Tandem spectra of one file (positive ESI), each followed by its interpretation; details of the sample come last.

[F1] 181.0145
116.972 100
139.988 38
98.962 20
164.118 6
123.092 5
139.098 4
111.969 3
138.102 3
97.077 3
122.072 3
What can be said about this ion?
Reads as inorganic or metal-containing ion. Retention 12.7 min.

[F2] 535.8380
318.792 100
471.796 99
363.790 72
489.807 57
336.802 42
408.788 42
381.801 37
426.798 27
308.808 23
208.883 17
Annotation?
Reads as inorganic or metal-containing ion. Retention 12.8 min.

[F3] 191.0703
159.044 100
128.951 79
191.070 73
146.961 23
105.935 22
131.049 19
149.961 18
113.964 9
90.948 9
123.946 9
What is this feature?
Composition C11H11O3+; not identified further. Retention 0.9 min.

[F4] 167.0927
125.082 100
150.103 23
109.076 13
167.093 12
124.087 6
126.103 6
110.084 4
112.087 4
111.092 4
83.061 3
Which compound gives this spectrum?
Likely formula C7H10N4O ([M+H]+, ion C7H11N4O+). Class: Organonitrogen compounds. Retention 12.5 min.
Peak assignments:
- 109.076 C6H9N2+
- 124.087 C6H10N3+
- 125.082 C5H9N4+
- 167.093 precursor
Candidates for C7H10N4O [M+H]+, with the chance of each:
- CC(=O)Nc1nc(C)nc(C)n1 (in silico), p=0.09
- CC(=O)Nc1nnc(C)c(C)n1 (in silico), p=0.05
- N-(4-amino-2-methylpyrimidin-5-yl)acetamide, CC(=O)Nc1cnc(C)nc1N, p=0.04
- something else, p=0.82

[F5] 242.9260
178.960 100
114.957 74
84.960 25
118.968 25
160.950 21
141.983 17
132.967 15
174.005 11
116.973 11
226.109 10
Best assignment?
Reads as inorganic or metal-containing ion. Retention 14.1 min.

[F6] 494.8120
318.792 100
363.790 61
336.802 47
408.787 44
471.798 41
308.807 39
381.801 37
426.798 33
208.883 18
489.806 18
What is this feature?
Reads as inorganic or metal-containing ion. Retention 12.0 min.

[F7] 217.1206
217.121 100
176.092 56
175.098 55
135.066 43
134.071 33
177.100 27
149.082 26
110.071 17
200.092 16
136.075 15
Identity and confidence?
Best ion formula, uncertain: C10H13N6+. Retention 11.4 min.
Peak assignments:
- 110.071 C5H8N3+
- 134.071 C7H8N3+
- 135.066 C6H7N4+
- 136.075 C6H8N4+•
- 149.082 C7H9N4+
- 175.098 C9H11N4+
- 217.121 precursor

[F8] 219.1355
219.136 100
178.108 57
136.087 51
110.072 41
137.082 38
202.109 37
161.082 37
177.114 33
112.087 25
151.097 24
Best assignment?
Best ion formula, uncertain: C10H15N6+. Retention 11.5 min.
Peak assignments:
- 110.072 C5H8N3+
- 112.087 C5H10N3+
- 136.087 C7H10N3+
- 137.082 C6H9N4+
- 202.109 C10H12N5+
- 219.136 precursor

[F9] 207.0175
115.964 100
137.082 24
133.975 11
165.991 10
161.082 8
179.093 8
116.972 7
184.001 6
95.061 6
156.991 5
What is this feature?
Fragments with one fitting formula: 95.061 C5H7N2+. No formula scored well. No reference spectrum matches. Retention 12.8 min.

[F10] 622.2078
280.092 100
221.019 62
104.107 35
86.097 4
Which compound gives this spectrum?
Fragments with one fitting formula: 104.107 C5H14NO+. Often a marker: 104.107 (choline); isomers are possible. Candidate ion formulas, none certain: C20H42NNaO17P+ (score 0.21, explains 93%). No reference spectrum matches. Retention 0.6 min.

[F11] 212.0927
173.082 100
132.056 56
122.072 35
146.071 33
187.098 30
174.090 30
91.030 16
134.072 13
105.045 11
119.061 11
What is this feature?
Fragments with one fitting formula: 134.072 C7H8N3+, 132.056 C7H6N3+, 122.072 C6H8N3+, 119.061 C7H7N2+, 105.045 C6H5N2+, 91.030 C5H3N2+. Candidate ion formulas, none certain: C11H10N5+ (score 0.31, explains 90%). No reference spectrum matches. Retention 11.2 min.

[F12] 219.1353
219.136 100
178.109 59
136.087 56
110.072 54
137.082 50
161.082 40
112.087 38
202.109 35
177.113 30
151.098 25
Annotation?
Best ion formula, uncertain: C10H15N6+. Retention 12.8 min.
Peak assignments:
- 110.072 C5H8N3+
- 112.087 C5H10N3+
- 136.087 C7H10N3+
- 137.082 C6H9N4+
- 151.098 C7H11N4+
- 161.082 C8H9N4+
- 178.109 C8H12N5+
- 202.109 C10H12N5+
- 219.136 precursor

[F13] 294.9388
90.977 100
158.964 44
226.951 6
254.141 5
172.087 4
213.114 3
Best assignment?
Reads as inorganic or metal-containing ion. Retention 14.0 min.

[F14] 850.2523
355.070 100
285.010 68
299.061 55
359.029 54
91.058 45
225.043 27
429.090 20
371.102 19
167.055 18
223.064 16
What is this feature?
Reads as siloxane background ion. Retention 12.2 min.

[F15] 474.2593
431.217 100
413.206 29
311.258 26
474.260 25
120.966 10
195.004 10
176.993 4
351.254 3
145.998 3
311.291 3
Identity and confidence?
Tentatively the lipid LPE 16:1 (C21H42NO7P, [M+Na]+). Retention 5.3 min.
Peak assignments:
- 195.004 C3H9NaO6P+
- 413.206 C19H35NaO6P+
- 431.217 C19H37NaO7P+
- 474.260 precursor

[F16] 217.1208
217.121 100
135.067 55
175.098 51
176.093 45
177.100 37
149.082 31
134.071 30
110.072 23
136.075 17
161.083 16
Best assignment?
Best ion formula, uncertain: C10H13N6+. Retention 12.0 min.
Peak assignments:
- 110.072 C5H8N3+
- 134.071 C7H8N3+
- 135.067 C6H7N4+
- 136.075 C6H8N4+•
- 149.082 C7H9N4+
- 161.083 C8H9N4+
- 175.098 C9H11N4+
- 217.121 precursor

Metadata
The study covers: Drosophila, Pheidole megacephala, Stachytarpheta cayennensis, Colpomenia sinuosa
Instrument: Q Exactive
Extract: methanol-water (4:1)
Method: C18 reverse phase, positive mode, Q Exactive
Latitude and longitude as deposited: 21.63 N, 158.04 W
Material: insect
Project: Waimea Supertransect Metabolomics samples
